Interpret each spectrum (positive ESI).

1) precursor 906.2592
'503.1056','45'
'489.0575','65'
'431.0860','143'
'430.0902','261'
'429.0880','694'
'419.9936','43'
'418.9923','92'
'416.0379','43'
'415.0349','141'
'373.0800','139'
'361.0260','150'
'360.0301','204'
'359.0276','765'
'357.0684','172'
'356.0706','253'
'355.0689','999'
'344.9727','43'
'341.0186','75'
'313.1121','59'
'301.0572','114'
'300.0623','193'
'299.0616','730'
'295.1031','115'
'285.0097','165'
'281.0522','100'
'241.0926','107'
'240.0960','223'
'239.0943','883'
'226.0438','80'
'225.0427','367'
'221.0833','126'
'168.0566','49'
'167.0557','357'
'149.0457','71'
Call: Likely siloxane background ion. Estimated probability 0.95. RT = 592 s

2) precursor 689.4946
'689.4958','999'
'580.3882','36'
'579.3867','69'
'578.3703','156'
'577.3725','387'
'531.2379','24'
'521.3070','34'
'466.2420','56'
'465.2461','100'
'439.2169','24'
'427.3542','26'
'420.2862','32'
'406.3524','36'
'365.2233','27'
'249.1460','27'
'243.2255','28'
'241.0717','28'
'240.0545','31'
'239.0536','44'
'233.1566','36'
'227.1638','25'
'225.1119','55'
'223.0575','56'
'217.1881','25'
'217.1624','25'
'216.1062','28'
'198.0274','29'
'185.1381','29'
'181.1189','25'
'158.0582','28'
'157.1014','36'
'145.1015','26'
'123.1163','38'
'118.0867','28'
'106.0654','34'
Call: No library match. No formula scored well. Fragments with one fitting formula: 157.1014 C12H13+, 145.1015 C11H13+, 123.1163 C9H15+, 118.0867 C5H12NO2+, 106.0654 C7H8N+. RT = 592 s

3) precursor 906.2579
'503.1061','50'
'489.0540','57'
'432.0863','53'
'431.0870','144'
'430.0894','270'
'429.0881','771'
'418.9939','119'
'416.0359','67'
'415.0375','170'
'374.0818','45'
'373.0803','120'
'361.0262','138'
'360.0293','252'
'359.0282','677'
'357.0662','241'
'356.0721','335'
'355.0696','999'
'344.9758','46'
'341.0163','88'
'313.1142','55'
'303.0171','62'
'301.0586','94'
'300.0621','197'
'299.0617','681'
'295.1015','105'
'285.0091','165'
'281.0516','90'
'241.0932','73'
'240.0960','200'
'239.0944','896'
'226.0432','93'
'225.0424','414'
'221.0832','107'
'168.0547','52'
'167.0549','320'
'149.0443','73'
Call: Likely siloxane background ion. Estimated probability 0.95. RT = 593 s

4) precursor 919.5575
'919.5532','767'
'917.5470','249'
'902.5333','154' "C55H72N3O8+ loss of NH3"
'901.5657','174'
'901.5296','189'
'817.4694','132'
'692.3163','105' "C40H44N4O7+•"
'642.2489','105'
'641.2152','163'
'639.2554','95'
'627.2925','107' "C38H43O8+"
'626.2709','514' "C35H38N4O7+•"
'625.2635','999' "C35H37N4O7+"
'624.2465','170' "C36H36N2O8+•"
'609.2647','215'
'607.2468','198'
'606.2849','169' "C38H40NO6+"
'599.2511','104' "C33H35N4O7+"
'594.2770','104'
'593.2671','132' "C36H37N2O6+"
'592.2747','86'
'591.2607','100' "C35H35N4O5+"
'582.2693','80'
'581.2698','94'
'566.2540','105' "C35H36NO6+"
'565.2438','209' "C33H33N4O5+"
'539.2553','303'
'538.2517','729' "C29H36N3O7+"
'537.2498','759'
'536.2439','107' "C34H34NO5+"
'533.2512','82' "C32H37O7+"
'521.2502','107' "C31H37O7+"
'504.2419','94' "C36H30N3+"
'503.2468','145' "C37H31N2+"
'429.0830','137' "C22H13N4O6+"
'355.0767','194'
Call: Best ion formula, uncertain: C55H75N4O8+. A better scan would help confirm this. Estimated probability 0.80. RT = 593 s

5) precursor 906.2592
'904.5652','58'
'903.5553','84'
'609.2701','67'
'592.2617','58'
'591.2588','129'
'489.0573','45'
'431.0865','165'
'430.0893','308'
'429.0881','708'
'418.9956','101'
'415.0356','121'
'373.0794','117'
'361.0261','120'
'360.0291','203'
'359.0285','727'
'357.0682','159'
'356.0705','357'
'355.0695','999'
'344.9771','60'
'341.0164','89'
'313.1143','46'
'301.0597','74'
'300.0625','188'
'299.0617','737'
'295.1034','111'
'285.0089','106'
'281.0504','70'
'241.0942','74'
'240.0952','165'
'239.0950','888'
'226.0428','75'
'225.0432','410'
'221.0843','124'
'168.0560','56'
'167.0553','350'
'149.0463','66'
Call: Likely siloxane background ion. Estimated probability 0.95. RT = 594 s

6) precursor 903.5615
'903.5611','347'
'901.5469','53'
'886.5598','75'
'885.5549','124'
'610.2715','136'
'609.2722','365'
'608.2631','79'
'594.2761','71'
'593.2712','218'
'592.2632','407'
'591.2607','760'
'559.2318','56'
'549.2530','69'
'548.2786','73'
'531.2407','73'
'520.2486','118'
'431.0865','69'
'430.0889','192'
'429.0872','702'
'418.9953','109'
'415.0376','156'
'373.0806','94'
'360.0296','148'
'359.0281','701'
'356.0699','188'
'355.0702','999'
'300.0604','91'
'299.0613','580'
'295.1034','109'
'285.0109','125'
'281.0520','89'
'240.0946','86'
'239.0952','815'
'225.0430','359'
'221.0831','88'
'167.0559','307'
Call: Likely siloxane background ion. Estimated probability 0.95. RT = 596 s

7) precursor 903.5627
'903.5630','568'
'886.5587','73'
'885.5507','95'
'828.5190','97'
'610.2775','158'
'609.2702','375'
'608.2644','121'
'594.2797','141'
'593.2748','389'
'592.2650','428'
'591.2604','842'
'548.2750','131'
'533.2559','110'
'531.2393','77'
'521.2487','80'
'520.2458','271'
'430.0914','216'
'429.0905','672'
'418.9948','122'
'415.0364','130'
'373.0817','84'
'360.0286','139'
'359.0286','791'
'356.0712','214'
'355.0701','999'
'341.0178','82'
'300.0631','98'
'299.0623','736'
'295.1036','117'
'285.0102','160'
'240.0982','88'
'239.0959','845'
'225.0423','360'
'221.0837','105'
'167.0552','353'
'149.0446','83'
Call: Likely siloxane background ion. Estimated probability 0.95. RT = 597 s

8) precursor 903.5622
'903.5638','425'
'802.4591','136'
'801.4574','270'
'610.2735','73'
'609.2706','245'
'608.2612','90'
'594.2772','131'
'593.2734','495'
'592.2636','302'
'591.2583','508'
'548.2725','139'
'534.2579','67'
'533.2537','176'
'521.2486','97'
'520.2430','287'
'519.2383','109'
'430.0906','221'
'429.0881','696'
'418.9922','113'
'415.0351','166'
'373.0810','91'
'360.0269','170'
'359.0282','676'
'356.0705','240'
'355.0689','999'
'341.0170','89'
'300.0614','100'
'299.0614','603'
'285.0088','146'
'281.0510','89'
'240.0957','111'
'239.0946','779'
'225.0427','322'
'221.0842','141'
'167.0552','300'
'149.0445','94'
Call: Likely siloxane background ion. Estimated probability 0.95. RT = 598 s

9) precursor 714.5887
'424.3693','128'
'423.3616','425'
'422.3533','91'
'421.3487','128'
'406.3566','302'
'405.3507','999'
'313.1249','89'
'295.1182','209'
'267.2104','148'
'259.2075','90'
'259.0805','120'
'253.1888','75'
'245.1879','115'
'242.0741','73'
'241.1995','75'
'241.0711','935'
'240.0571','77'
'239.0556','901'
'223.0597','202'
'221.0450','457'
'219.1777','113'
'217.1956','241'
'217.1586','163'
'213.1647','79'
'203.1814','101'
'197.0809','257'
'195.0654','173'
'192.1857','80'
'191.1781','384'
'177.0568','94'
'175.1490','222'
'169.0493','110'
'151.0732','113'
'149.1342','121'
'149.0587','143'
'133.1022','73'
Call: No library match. No formula scored well. RT = 599 s

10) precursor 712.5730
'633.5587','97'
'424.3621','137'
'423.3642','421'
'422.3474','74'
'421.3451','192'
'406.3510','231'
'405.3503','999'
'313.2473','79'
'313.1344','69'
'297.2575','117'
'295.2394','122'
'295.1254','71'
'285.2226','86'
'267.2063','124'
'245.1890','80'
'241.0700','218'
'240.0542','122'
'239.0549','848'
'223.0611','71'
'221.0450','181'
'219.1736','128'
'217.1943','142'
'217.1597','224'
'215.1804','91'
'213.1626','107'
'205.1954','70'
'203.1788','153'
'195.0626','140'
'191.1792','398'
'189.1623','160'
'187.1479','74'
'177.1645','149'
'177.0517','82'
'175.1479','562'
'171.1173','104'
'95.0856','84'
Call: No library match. No formula scored well. Fragments with one fitting formula: 171.1173 C13H15+, 95.0856 C7H11+. RT = 600 s

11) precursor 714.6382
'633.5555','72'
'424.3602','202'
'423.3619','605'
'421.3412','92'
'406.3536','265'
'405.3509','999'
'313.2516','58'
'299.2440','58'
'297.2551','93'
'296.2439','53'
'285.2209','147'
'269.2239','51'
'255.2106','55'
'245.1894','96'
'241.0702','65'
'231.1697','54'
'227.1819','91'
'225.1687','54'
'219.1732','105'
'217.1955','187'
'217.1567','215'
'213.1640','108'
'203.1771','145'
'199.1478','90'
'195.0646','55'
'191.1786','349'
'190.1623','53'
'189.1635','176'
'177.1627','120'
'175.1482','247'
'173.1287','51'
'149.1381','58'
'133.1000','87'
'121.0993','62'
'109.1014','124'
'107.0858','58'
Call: Ion C46H84NO4+, likely [M+NH4]+ of C46H80O4; structure open. Some main peaks are unassigned, so the spectrum may be mixed. RT = 602 s

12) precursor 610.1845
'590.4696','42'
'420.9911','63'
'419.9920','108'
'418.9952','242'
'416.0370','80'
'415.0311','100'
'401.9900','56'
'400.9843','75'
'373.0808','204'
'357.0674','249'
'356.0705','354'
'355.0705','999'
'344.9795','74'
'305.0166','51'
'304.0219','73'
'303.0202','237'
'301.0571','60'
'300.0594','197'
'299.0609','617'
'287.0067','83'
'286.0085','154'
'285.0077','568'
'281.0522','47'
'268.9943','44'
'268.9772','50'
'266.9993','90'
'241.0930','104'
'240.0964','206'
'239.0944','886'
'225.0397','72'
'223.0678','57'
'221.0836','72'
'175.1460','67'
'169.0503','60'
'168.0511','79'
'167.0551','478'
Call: Likely siloxane background ion. Estimated probability 0.95. RT = 606 s

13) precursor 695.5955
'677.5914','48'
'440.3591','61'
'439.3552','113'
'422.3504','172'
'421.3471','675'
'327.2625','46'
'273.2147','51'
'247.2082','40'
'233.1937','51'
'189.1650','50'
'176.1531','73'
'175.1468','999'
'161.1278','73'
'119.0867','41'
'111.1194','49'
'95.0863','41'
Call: The ion is C46H79O4+. A better scan would help confirm this. RT = 609 s

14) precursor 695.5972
'693.5896','92'
'692.5790','110'
'440.3536','92'
'439.3520','153'
'423.3600','63' "C30H47O+"
'422.3470','233'
'421.3455','861' "C30H45O+"
'408.3103','59'
'404.3337','44'
'403.3374','66'
'300.2337','44'
'299.2389','102'
'233.1943','50'
'217.1558','49'
'215.1437','66' "C15H19O+"
'201.1654','44'
'191.1795','50' "C14H23+"
'187.1479','51' "C14H19+"
'176.1517','150'
'175.1475','999' "C13H19+"
'173.1281','77'
'134.1021','46'
Call: The ion is C46H79O4+. A better scan would help confirm this. Estimated probability 0.91. RT = 610 s

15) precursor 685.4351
'685.4359','999' "precursor"
'609.4039','9'
'553.3400','8' "C32H51NaO4P+"
'552.3370','6'
'496.2688','15' "C28H42NaO4P+•"
Call: Likely Tris(2,4-di-tert-butylphenyl)phosphate, CC(C)(C)c1ccc(OP(=O)(Oc2ccc(C(C)(C)C)cc2C(C)(C)C)Oc2ccc(C(C)(C)C)cc2C(C)(C)C)c(C(C)(C)C)c1 (C42H63O4P, [M+Na]+). Class: Organic phosphoric acids and derivatives. This ion alone may not settle the call. Estimated probability 0.75. RT = 615 s

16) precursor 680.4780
'664.4553','204'
'663.4480','271'
'608.3947','197'
'607.3896','582' "C38H56O4P+ loss of C4H11N"
'553.3330','59'
'552.3298','276'
'551.3284','930' "C34H48O4P+"
'496.2647','311'
'495.2654','999' "C30H40O4P+"
'440.2063','70'
'439.2039','258' "C26H32O4P+"
'437.3412','57'
'383.1413','42' "C22H24O4P+"
Call: Likely Tris(2,4-di-tert-butylphenyl)phosphate, CC(C)(C)c1ccc(OP(=O)(Oc2ccc(C(C)(C)C)cc2C(C)(C)C)Oc2ccc(C(C)(C)C)cc2C(C)(C)C)c(C(C)(C)C)c1 (C42H63O4P, [M+NH4]+). Class: Organic phosphoric acids and derivatives. Estimated probability 0.80. RT = 617 s.
Possible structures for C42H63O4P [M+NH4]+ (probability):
Tris(2,4-di-tert-butylphenyl)phosphate, CC(C)(C)c1ccc(OP(=O)(Oc2ccc(C(C)(C)C)cc2C(C)(C)C)Oc2ccc(C(C)(C)C)cc2C(C)(C)C)c(C(C)(C)C)c1 (0.80)
something else (0.20)

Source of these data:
Organism or sample type: Atta texana
Acquired on: maXis
Study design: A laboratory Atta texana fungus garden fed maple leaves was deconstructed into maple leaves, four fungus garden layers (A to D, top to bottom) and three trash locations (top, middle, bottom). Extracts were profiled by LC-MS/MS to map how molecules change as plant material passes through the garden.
Setting: fungus garden layer D
Material: fungus garden
Extract: dichloromethane-methanol (2:1)
Method: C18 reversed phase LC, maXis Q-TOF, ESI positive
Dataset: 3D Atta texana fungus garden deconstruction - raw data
Keywords: Atta texana, Fungus-growing Atta texana
